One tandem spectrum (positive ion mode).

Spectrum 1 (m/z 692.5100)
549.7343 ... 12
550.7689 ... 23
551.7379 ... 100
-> Best ion formula, uncertain: C40H70NO8+. This scan alone may not settle the call. Much of the strong signal is not assigned to this ion. Observed at 3223 s.

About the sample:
Source: Homo sapiens
Mass spectrometer: LTQ Orbitrap Velos
Method: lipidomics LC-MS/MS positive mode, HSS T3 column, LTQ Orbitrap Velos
Treatment: icMERS-CoV infection
Time: 36 h
Material: primary human airway epithelial cells
Data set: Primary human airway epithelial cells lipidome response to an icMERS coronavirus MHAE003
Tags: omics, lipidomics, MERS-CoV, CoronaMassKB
